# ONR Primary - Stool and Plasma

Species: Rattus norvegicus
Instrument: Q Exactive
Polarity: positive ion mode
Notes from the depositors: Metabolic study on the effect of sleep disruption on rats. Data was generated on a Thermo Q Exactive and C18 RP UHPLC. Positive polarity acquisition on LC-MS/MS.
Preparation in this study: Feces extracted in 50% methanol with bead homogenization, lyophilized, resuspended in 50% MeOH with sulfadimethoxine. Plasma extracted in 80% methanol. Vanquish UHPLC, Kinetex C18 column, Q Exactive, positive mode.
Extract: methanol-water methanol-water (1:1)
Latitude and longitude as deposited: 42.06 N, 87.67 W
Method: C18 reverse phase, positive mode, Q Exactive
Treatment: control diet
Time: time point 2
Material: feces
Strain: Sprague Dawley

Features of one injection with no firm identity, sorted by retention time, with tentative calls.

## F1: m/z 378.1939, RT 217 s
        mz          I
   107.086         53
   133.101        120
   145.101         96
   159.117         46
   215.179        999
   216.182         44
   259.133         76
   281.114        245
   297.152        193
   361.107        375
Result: By mass alone: 145.101 C11H13+, 133.101 C10H13+, 107.086 C8H11+. No formula scored well. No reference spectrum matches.

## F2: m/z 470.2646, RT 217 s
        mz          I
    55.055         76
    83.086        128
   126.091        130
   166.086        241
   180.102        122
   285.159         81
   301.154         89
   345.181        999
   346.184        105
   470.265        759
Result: Ion formula probably C26H36N3O5+. May be an in-source fragment. Confidence 0.81.
Peak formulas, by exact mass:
  55.055 C4H7+
  83.086 C6H11+
  126.091 C7H12NO+
  166.086 C9H12NO2+
  180.102 C10H14NO2+
  301.154 C17H21N2O3+ (C9H15NO2 lost)
  345.181 C19H25N2O4+ (C7H11NO lost)
  470.265 C26H36N3O5+ precursor

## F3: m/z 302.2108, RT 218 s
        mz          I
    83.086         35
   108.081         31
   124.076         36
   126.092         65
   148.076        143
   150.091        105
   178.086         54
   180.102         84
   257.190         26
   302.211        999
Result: Likely formula C19H27NO2 ([M+H]+, ion C19H28NO2+). Confidence 0.71.
Peak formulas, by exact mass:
  83.086 C6H11+
  108.081 C7H10N+ (C12H18O2 lost)
  124.076 C7H10NO+ (C12H18O lost)
  126.092 C7H12NO+ (C12H16O lost)
  148.076 C9H10NO+ (C10H18O lost)
  150.091 C9H12NO+ (C10H16O lost)
  178.086 C10H12NO2+ (C9H16 lost)
  180.102 C10H14NO2+ (C9H14 lost)
  257.190 C18H25O+ (CH3NO lost)
  302.211 C19H28NO2+ precursor

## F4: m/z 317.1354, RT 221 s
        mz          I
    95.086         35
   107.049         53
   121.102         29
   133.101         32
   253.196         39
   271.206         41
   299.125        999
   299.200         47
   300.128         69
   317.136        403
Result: Likely formula C16H22O5 ([M+Na]+, ion C16H22NaO5+). Confidence 0.74.
Peak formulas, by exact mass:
  107.049 C7H7O+
  299.125 C16H20NaO4+ (H2O lost)
  317.136 C16H22NaO5+ precursor

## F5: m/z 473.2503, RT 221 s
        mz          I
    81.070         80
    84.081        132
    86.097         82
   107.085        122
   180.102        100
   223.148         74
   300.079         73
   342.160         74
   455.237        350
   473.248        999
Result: By mass alone: 107.085 C8H11+, 84.081 C5H10N+, 81.070 C6H9+. No formula scored well. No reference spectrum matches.

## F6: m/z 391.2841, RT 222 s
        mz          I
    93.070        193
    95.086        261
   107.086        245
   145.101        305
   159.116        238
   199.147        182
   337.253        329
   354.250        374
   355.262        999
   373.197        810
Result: Losses from the precursor: 2 H2O to 355.262, 3 H2O to 337.253. By mass alone: 159.116 C12H15+, 145.101 C11H13+, 107.086 C8H11+, 95.086 C7H11+, 93.070 C7H9+. No formula scored well. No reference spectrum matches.

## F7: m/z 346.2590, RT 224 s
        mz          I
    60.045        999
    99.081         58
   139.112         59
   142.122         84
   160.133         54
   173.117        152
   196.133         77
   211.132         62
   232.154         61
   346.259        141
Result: By mass alone: 173.117 C9H17O3+, 160.133 C8H18NO2+, 142.122 C8H16NO+, 139.112 C9H15O+, 99.081 C6H11O+. No formula scored well. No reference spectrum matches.

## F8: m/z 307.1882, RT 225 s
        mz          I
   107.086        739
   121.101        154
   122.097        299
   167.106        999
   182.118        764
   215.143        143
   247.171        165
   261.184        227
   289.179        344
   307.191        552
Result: Ion formula probably C18H27O4+. Confidence 0.80.
Peak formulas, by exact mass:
  107.086 C8H11+
  121.101 C9H13+ (C9H14O4 lost)
  167.106 C10H15O2+ (C8H12O2 lost)
  215.143 C15H19O+ (C3H8O3 lost)
  261.184 C17H25O2+ (CH2O2 lost)
  289.179 C18H25O3+ (H2O lost)
  307.191 C18H27O4+ precursor

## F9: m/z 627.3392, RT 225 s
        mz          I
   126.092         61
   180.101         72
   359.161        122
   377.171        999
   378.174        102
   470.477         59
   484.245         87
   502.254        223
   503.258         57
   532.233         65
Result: Ion formula probably C33H47N4O8+. Confidence 0.63.
Peak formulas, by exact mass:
  126.092 C7H12NO+
  180.101 C10H14NO2+
  359.161 C19H23N2O5+
  377.171 C19H25N2O6+
  484.245 C26H34N3O6+ (C7H13NO2 lost)
  502.254 C26H36N3O7+ (C7H11NO lost)

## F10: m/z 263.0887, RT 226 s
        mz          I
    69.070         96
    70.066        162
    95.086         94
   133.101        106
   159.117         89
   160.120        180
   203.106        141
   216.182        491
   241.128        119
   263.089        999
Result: By mass alone: 133.101 C10H13+, 95.086 C7H11+, 70.066 C4H8N+, 69.070 C5H9+. No formula scored well. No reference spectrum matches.

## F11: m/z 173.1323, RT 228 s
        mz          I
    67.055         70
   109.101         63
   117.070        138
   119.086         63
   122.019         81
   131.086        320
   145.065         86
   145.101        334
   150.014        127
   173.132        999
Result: Losses from the precursor: C2H4 to 145.101, C3H6 to 131.086, C4H8 to 117.070. By mass alone: 145.101 C11H13+, 131.086 C10H11+, 119.086 C9H11+, 117.070 C9H9+, 109.101 C8H13+, 67.055 C5H7+. No formula scored well. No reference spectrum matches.

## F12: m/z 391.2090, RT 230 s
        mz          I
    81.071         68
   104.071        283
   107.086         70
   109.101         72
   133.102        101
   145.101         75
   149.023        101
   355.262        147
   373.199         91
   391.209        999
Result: Ion formula probably C20H32NaO6+. Confidence 0.57.
Peak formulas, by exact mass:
  81.071 C6H9+
  107.086 C8H11+
  109.101 C8H13+
  133.102 C10H13+
  145.101 C11H13+
  149.023 C8H5O3+
  373.199 C20H30NaO5+ (H2O lost)
  391.209 C20H32NaO6+ precursor

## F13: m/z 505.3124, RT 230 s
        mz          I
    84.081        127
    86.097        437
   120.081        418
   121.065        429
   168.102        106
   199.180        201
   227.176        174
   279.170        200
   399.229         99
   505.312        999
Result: By mass alone: 121.065 C8H9O+, 120.081 C8H10N+, 86.097 C5H12N+, 84.081 C5H10N+. No formula scored well. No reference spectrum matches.

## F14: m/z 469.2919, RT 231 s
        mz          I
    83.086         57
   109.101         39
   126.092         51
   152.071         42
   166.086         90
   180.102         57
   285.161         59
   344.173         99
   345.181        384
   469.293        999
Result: The ion is C27H42NaO5+. Another ion of the same compound would help confirm this.

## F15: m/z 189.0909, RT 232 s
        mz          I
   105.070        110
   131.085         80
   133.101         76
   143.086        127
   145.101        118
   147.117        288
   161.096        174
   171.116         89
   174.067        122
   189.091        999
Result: The ion is C12H13O2+. Confidence 0.99.
Peak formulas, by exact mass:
  105.070 C8H9+ (C4H4O2 lost)
  131.085 C10H11+ (C2H2O2 lost)
  133.101 C10H13+ (C2O2 lost)
  143.086 C11H11+ (CH2O2 lost)
  145.101 C11H13+ (CO2 lost)
  161.096 C11H13O+ (CO lost)
  174.067 C11H10O2+•
  189.091 C12H13O2+ precursor

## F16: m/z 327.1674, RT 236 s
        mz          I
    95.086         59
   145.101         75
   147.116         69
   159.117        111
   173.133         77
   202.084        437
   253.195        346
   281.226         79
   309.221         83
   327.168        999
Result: Ion formula probably C17H24N2NaO3+. A better scan would help confirm this. Confidence 0.79.
Peak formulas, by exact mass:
  95.086 C7H11+
  145.101 C11H13+ (C6H11N2NaO3 lost)
  147.116 C11H15+ (C6H9N2NaO3 lost)
  159.117 C12H15+ (C5H9N2NaO3 lost)
  173.133 C13H17+ (C4H7N2NaO3 lost)
  202.084 C10H13NNaO2+ (C7H11NO lost)
  327.168 C17H24N2NaO3+ precursor

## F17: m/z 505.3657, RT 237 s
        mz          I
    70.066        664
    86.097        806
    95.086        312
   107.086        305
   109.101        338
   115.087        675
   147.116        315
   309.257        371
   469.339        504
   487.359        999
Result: By mass alone: 147.116 C11H15+, 115.087 C5H11N2O+, 109.101 C8H13+, 107.086 C8H11+, 95.086 C7H11+, 86.097 C5H12N+, 70.066 C4H8N+. Ranked ion formulas (unconfirmed): C26H53N2O5S+, score 0.30. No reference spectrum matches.

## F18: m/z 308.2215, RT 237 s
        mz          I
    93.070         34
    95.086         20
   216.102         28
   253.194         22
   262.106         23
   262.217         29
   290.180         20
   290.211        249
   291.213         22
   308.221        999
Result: Likely formula C18H29NO3 ([M+H]+, ion C18H30NO3+). Confidence 0.76.
Chance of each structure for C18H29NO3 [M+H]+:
  O=C(O)CC1(CN2CC3(CCCCC3)CC2=O)CCCCC1 9%
  CC12CCC(O)C=C1CC(O)C1C2NCC2(C)C(O)CCC12 4%
  other 87%
Peak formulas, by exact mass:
  93.070 C7H9+
  95.086 C7H11+
  262.217 C17H28NO+ (CH2O2 lost)
  290.211 C18H28NO2+ (H2O lost)
  308.221 C18H30NO3+ precursor

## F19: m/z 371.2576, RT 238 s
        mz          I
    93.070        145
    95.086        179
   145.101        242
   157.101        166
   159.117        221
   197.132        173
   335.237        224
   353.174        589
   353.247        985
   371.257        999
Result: Likely formula C24H38O5 ([M+H-2H2O]+, ion C24H35O3+). Confidence 0.80.
Chance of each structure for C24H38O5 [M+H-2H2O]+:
  CC(CCC(=O)O)C1CCC2C3C(=CC(O)C12C)C1(C)CCC(O)CC1CC3O 8%
  CC(CCC(=O)O)C1CCC2C3C(=O)C(O)C4CC(O)CCC4(C)C3CCC12C 6%
  CC(CCC(=O)O)C1CCC2C3C(O)CC4CC(O)CCC4(C)C3C(=O)CC12C 4%
  other 82%
Peak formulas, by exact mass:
  93.070 C7H9+
  95.086 C7H11+
  145.101 C11H13+
  157.101 C12H13+
  159.117 C12H15+
  197.132 C15H17+ (C9H18O3 lost)
  335.237 C24H31O+ (2 H2O lost)
  353.247 C24H33O2+ (H2O lost)
  371.257 C24H35O3+ precursor

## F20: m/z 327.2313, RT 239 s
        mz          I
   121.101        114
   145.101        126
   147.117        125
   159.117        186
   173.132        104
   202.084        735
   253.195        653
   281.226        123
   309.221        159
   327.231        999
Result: The ion is C22H31O2+. Confidence 0.99.
Peak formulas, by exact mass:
  121.101 C9H13+
  145.101 C11H13+ (C11H18O2 lost)
  147.117 C11H15+ (C11H16O2 lost)
  159.117 C12H15+ (C10H16O2 lost)
  173.132 C13H17+ (C9H14O2 lost)
  253.195 C19H25+ (C3H6O2 lost)
  281.226 C21H29+ (CH2O2 lost)
  309.221 C22H29O+ (H2O lost)
  327.231 C22H31O2+ precursor

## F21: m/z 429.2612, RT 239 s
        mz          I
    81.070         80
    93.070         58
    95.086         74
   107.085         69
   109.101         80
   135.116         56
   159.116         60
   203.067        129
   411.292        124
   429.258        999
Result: By mass alone: 135.116 C10H15+, 109.101 C8H13+, 107.085 C8H11+, 95.086 C7H11+, 93.070 C7H9+, 81.070 C6H9+. No formula scored well. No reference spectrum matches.

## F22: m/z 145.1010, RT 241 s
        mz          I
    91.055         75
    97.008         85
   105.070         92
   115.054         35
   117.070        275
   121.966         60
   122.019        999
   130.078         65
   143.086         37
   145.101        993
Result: The ion is C11H13+.

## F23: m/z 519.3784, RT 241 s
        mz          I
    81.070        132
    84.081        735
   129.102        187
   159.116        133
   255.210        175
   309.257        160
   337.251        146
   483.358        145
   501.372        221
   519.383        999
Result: Losses from the precursor: 2 H2O to 483.358. By mass alone: 159.116 C12H15+, 129.102 C6H13N2O+, 84.081 C5H10N+, 81.070 C6H9+. No formula scored well. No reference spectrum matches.

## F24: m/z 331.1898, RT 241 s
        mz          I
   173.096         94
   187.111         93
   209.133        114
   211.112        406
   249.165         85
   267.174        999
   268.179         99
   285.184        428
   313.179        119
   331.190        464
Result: Tentatively 15-Hydroxy-7-oxodehydroabietic acid, CC(C)(O)c1ccc2c(c1)C(=O)CC1C(C)(C(=O)O)CCCC21C or a related isomer (C20H26O4, [M+H]+). Class: Prenol lipids. Confidence 0.66.
Chance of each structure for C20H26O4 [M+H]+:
  15-Hydroxy-7-oxodehydroabietic acid, CC(C)(O)c1ccc2c(c1)C(=O)CC1C(C)(C(=O)O)CCCC21C 24%
  C=C(CO)c1ccc2c(c1)C(O)CC1C(C)(C(=O)O)CCCC21C 12%
  other 64%
Peak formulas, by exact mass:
  173.096 C12H13O+ (C8H14O3 lost)
  187.111 C13H15O+ (C7H12O3 lost)
  209.133 C16H17+ (C4H10O4 lost)
  211.112 C15H15O+ (C5H12O3 lost)
  267.174 C19H23O+ (CH2O2 + H2O lost)
  285.184 C19H25O2+ (CH2O2 lost)
  313.179 C20H25O3+ (H2O lost)
  331.190 C20H27O4+ precursor

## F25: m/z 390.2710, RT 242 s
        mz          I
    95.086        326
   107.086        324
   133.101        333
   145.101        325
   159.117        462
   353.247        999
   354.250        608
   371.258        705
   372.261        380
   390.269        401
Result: Ion formula probably C24H37O4+. The selected precursor is its M+1 isotope peak. Confidence 0.86.

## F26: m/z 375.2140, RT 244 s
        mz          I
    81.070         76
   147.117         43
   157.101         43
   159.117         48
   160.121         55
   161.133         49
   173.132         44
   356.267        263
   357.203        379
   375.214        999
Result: Likely formula C20H32O5 ([M+Na]+, ion C20H32NaO5+). Confidence 0.82.
Chance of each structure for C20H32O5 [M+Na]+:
  CC12CCC3C(CC(O)C4(O)CC(O)CCC34C)C1CCC2C(=O)O 6%
  CC12CCC(O)CC1CCC1C2CC(O)C2(C)C(C(=O)O)CCC12O 4%
  other 90%
Peak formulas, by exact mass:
  81.070 C6H9+
  147.117 C11H15+
  157.101 C12H13+
  159.117 C12H15+
  161.133 C12H17+
  173.132 C13H17+
  357.203 C20H30NaO4+ (H2O lost)
  375.214 C20H32NaO5+ precursor

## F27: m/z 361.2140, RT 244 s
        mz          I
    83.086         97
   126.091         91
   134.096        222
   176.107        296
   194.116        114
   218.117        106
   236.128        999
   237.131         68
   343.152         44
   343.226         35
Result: Ion formula probably C23H30NaO2+. Another ion of the same compound would help confirm this. Some main peaks are unassigned, so the spectrum may be mixed.

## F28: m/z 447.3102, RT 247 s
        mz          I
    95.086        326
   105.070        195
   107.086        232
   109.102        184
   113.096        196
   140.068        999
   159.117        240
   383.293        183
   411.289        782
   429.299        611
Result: The ion is C27H43O5+. Confidence 0.98.
Peak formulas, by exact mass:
  95.086 C7H11+
  105.070 C8H9+
  107.086 C8H11+
  109.102 C8H13+
  113.096 C7H13O+
  159.117 C12H15+
  411.289 C27H39O3+ (2 H2O lost)
  429.299 C27H41O4+ (H2O lost)

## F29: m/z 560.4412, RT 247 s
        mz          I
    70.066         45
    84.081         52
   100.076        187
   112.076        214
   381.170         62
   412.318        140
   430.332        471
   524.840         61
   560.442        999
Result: Likely formula C33H57N3O4 ([M+H]+, ion C33H58N3O4+). Confidence 0.75.
Chance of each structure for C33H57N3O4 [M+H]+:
  CC(=O)NCCCCNCCCNC(=O)CC=C(C)C1CCC2C3C(O)CC4CC(O)CCC4(C)C3CCC12C (in silico) 17%
  other 83%
Peak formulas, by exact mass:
  70.066 C4H8N+
  84.081 C5H10N+
  100.076 C5H10NO+
  112.076 C6H10NO+
  412.318 C22H42N3O4+ (C11H16 lost)
  430.332 C27H44NO3+ (C6H14N2O lost)
  560.442 C33H58N3O4+ precursor

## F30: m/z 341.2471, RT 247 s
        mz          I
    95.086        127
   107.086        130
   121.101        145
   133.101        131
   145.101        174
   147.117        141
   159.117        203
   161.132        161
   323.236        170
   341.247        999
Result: Likely formula C23H36O4 ([M+H-2H2O]+, ion C23H33O2+). Class: Steroids and steroid derivatives. Confidence 0.83.
Peak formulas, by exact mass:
  95.086 C7H11+
  107.086 C8H11+
  121.101 C9H13+
  133.101 C10H13+
  145.101 C11H13+ (C12H20O2 lost)
  147.117 C11H15+ (C12H18O2 lost)
  159.117 C12H15+ (C11H18O2 lost)
  161.132 C12H17+ (C11H16O2 lost)
  341.247 C23H33O2+ precursor

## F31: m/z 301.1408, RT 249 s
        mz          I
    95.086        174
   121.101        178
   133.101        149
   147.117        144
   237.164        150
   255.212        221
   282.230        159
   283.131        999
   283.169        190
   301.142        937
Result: Ion formula probably C16H22NaO4+. Confidence 0.90.
Peak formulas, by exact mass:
  95.086 C7H11+
  121.101 C9H13+ (C7H9NaO4 lost)
  133.101 C10H13+ (C6H9NaO4 lost)
  147.117 C11H15+ (C5H7NaO4 lost)
  283.131 C16H20NaO3+ (H2O lost)
  301.142 C16H22NaO4+ precursor

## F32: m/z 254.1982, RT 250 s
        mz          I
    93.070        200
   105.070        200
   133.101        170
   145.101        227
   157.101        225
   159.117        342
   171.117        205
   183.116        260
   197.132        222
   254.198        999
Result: Ion formula probably C19H25+. The selected precursor is its M+1 isotope peak. Confidence 0.86.

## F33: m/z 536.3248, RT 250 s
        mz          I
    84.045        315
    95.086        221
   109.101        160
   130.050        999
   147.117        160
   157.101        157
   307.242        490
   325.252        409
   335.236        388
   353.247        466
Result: By mass alone: 157.101 C12H13+, 147.117 C11H15+, 130.050 C5H8NO3+, 109.101 C8H13+, 95.086 C7H11+, 84.045 C4H6NO+. Ranked ion formulas (unconfirmed): C33H43N3NaO2+, score 0.11. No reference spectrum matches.

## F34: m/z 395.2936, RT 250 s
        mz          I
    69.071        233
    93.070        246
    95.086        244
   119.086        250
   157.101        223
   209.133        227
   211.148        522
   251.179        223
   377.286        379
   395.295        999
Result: The ion is C27H39O2+. A better scan would help confirm this. Confidence 0.96.
Chance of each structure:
  Calcipotriol, C=C1C(=CC=C2CCCC3(C)C2CCC3C(C)C=CC(O)C2CC2)CC(O)CC1O as [M+H-H2O]+ 23%
  3beta-hydroxycholest-5-en-7-one-26-oate, CC(CCCC(C)C1CCC2C3C(=O)C=C4CC(O)CCC4(C)C3CCC12C)C(=O)O as [M+H-2H2O]+ 7%
  other 70%
Peak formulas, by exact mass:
  69.071 C5H9+
  93.070 C7H9+
  95.086 C7H11+
  119.086 C9H11+
  157.101 C12H13+
  209.133 C16H17+ (C11H22O2 lost)
  211.148 C16H19+ (C11H20O2 lost)
  251.179 C19H23+ (C8H16O2 lost)
  395.295 C27H39O2+ precursor
